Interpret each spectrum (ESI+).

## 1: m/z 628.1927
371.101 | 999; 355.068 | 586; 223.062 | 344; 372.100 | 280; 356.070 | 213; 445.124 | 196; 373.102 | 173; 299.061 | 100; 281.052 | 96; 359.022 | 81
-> Likely siloxane background ion. (p = 0.95). tR 343 s.

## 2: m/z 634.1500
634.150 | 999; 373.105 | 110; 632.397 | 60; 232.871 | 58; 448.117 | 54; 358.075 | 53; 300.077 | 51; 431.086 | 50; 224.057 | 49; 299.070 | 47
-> Ion formula probably C27H30NaO16+. The selected precursor is its M+1 isotope peak. (p = 0.54). tR 344 s.

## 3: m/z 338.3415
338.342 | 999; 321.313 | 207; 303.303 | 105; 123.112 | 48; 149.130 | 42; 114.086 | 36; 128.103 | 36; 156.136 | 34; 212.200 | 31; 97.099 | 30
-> Likely the lipid FA 22:1 amide (C22H43NO, [M+H]+). (p = 0.89). tR 356 s.
Peaks:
338.342: C22H44NO+ (precursor)
321.313: C22H41O+ loss of NH3
303.303: C22H39+ loss of H2O + NH3
212.200: C13H26NO+
156.136: C9H18NO+
149.130: C11H17+

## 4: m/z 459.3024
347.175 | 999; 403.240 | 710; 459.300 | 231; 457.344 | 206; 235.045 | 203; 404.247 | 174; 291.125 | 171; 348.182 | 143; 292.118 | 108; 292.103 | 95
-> Ion formula probably C28H44O3P+. Class: Benzene and substituted derivatives. A better scan would help confirm this. (p = 0.76). tR 358 s.
Peaks:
459.300: C28H44O3P+ (precursor)
403.240: C24H36O3P+ loss of C4H8
347.175: C20H28O3P+
Candidates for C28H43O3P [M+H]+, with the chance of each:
bis(2,4-ditert-butylphenyl) hydrogen phosphite, CC(C)(C)c1ccc(OP(O)Oc2ccc(C(C)(C)C)cc2C(C)(C)C)c(C(C)(C)C)c1: 32%
not listed: 68%

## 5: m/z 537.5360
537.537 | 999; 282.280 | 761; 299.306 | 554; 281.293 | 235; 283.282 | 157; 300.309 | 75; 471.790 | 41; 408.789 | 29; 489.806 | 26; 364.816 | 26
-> Tentatively N-[2-(hexadecanoylamino)ethyl]hexadecanamide, CCCCCCCCCCCCCCCC(=O)NCCNC(=O)CCCCCCCCCCCCCCC or a related isomer (C34H68N2O2, [M+H]+). Class: Fatty Acyls. (p = 0.62). tR 359 s.
Peaks:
537.537: C34H69N2O2+ (precursor)
299.306: C18H39N2O+
282.280: C18H36NO+
281.293: C18H37N2+
Candidates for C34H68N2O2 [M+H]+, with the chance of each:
N-[2-(hexadecanoylamino)ethyl]hexadecanamide, CCCCCCCCCCCCCCCC(=O)NCCNC(=O)CCCCCCCCCCCCCCC: 62%
not listed: 38%

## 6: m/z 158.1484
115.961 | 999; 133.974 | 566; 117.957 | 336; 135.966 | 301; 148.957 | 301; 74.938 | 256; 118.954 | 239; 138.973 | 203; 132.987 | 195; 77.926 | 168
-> Likely inorganic or metal-containing ion. A better scan would help confirm this. (p = 0.55). tR 362 s.

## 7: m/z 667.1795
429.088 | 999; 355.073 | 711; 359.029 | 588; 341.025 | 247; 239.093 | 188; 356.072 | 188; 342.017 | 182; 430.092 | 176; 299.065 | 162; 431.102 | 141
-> Likely siloxane background ion. A better scan would help confirm this. (p = 0.91). tR 364 s.

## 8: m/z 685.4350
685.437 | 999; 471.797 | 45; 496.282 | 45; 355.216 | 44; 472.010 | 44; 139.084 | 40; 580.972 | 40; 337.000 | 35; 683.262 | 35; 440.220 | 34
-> Ion formula C42H63NaO4P+; adduct and structure open. This ion alone may not settle the call. tR 377 s.

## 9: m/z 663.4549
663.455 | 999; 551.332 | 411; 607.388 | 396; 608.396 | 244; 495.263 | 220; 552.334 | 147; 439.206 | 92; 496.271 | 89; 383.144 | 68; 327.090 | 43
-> [M+H]+ of C42H63O4P, probably Tris(2,4-di-tert-butylphenyl)phosphate, CC(C)(C)c1ccc(OP(=O)(Oc2ccc(C(C)(C)C)cc2C(C)(C)C)Oc2ccc(C(C)(C)C)cc2C(C)(C)C)c(C(C)(C)C)c1. Class: Organic phosphoric acids and derivatives. (p = 0.84). tR 378 s.
Peaks:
663.455: C42H64O4P+ (precursor)
607.388: C38H56O4P+ loss of C4H8
495.263: C30H40O4P+
Candidates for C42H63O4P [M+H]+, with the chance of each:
Tris(2,4-di-tert-butylphenyl)phosphate, CC(C)(C)c1ccc(OP(=O)(Oc2ccc(C(C)(C)C)cc2C(C)(C)C)Oc2ccc(C(C)(C)C)cc2C(C)(C)C)c(C(C)(C)C)c1: 84%
not listed: 16%

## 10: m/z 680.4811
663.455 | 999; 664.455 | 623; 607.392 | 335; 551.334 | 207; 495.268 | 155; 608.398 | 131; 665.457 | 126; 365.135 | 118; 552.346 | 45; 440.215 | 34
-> [M+NH4]+ of C42H63O4P; best candidate, uncertain: Tris(2,4-di-tert-butylphenyl)phosphate, CC(C)(C)c1ccc(OP(=O)(Oc2ccc(C(C)(C)C)cc2C(C)(C)C)Oc2ccc(C(C)(C)C)cc2C(C)(C)C)c(C(C)(C)C)c1. (p = 0.64). tR 380 s.
Peaks:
663.455: C42H64O4P+ loss of NH3
607.392: C38H56O4P+ loss of C4H11N
495.268: C30H40O4P+
Candidates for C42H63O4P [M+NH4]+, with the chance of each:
Tris(2,4-di-tert-butylphenyl)phosphate, CC(C)(C)c1ccc(OP(=O)(Oc2ccc(C(C)(C)C)cc2C(C)(C)C)Oc2ccc(C(C)(C)C)cc2C(C)(C)C)c(C(C)(C)C)c1: 64%
not listed: 36%

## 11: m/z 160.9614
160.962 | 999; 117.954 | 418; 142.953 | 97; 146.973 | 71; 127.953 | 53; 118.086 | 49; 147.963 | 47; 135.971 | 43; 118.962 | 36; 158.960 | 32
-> Likely inorganic or metal-containing ion. (p = 0.80). tR 389 s.

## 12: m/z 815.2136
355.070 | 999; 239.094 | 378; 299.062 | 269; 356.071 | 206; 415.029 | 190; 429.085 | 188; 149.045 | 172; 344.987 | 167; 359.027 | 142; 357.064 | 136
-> Likely siloxane background ion. A better scan would help confirm this. (p = 0.93). tR 409 s.

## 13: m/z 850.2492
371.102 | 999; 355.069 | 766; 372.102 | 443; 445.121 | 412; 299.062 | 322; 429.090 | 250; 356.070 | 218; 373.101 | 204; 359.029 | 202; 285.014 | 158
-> Likely siloxane background ion. A better scan would help confirm this. (p = 0.93). tR 410 s.

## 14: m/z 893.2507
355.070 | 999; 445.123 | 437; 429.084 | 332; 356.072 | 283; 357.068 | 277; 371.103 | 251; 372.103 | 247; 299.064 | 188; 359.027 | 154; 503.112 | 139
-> Likely siloxane background ion. A better scan would help confirm this. (p = 0.93). tR 411 s.

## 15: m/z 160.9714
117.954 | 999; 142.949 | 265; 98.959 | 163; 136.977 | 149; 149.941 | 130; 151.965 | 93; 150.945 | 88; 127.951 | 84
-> Formula candidates: C5H5O2S2+ (score 0.23, explains 28%). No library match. tR 413 s.

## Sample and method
Organism: Homo sapiens
Mass spectrometer: maXis
Material: urine
Clinical group: healthy
Title: DrugMetabolism
MassIVE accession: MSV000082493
